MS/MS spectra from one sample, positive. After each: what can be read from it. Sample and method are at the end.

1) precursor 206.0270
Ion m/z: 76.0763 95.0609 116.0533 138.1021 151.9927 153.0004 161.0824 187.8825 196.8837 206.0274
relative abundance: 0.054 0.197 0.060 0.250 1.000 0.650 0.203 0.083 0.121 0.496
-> Formula candidates: C10H8NO2S+, score 0.82. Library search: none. Eluted at 2.7 min.

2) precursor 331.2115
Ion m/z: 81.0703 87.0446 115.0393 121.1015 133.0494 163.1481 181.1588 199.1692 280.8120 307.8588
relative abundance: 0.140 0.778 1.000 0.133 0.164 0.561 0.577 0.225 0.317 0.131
annotation: [C6H9+] [C4H7O2+] [C5H7O3+] [C9H13+] [C5H9O4+] [C12H19+] [C12H21O+] [C12H23O2+] - -
-> Ion C17H31O6+, likely [M+H]+ of C17H30O6; structure open. Eluted at 2.6 min.

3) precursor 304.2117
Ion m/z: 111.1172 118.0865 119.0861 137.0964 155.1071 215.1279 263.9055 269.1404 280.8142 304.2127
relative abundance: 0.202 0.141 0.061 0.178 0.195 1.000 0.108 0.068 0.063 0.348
annotation: [C8H15+] [C5H12NO2+] [C9H11+] [C9H13O+] [C9H15O2+] [C11H19O4+ (C4H11NO lost)] - - - [C15H30NO5+ (precursor)]
-> Best ion formula, uncertain: C15H30NO5+. Eluted at 2.4 min.
Possible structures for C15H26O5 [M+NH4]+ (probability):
- CCC(=O)CC1OC(C(O)C(=O)OC)CC(C)C1(C)C (0.17)
- other (0.83)

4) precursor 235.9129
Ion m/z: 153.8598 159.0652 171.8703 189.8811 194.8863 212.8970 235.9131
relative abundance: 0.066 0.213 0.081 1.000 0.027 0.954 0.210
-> Reads as inorganic or metal-containing ion. Eluted at 2.7 min.

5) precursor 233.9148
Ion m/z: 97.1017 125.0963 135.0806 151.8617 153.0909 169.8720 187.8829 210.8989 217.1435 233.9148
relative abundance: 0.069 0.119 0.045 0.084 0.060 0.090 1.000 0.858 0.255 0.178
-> Reads as inorganic or metal-containing ion. Eluted at 2.7 min.

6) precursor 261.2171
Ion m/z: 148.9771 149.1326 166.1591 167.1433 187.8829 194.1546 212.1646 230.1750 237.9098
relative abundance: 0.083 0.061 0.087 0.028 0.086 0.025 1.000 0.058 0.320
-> No confident formula. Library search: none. Eluted at 2.4 min.

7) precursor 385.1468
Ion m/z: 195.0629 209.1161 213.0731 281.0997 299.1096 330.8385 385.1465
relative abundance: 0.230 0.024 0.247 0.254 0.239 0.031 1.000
annotation: [C8H12NaO4+] [C10H18NaO3+] [C8H14NaO5+] [C12H18NaO6+] - - [C16H26NaO9+ (precursor)]
-> [M+Na]+ of C16H26O9, probably CC(O)CC(=O)OC(C)CC(=O)OC(C)CC(=O)OC(C)CC(=O)O. Likely class: Carboxylic acids and derivatives. Eluted at 2.6 min.
Possible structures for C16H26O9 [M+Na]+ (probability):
- CC(O)CC(=O)OC(C)CC(=O)OC(C)CC(=O)OC(C)CC(=O)O (0.78)
- other (0.22)

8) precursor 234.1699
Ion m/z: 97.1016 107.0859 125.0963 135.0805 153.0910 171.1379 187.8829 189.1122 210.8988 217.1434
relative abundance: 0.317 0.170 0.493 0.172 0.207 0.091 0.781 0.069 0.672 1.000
annotation: [C7H13+] [C8H11+] [C8H13O+] [C9H11O+ (C2H13NO3 lost)] [C9H13O2+ (C2H11NO2 lost)] [C10H19O2+ (CH5NO2 lost)] - [C9H17O4+ (C2H7N lost)] - [C11H21O4+ (NH3 lost)]
-> Tentatively azelaic acid monoethyl ester, CCOC(=O)CCCCCCCC(=O)O (C11H20O4, [M+NH4]+). Eluted at 2.6 min.
Possible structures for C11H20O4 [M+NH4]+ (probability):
- azelaic acid monoethyl ester, CCOC(=O)CCCCCCCC(=O)O (0.61)
- other (0.39)

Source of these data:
MS platform: Q Exactive
Run type: blank
Method: basic mobile phase
Title: 2D-DOM I
Tags: DOM, Metabolomics, Non-targted Metabolomics
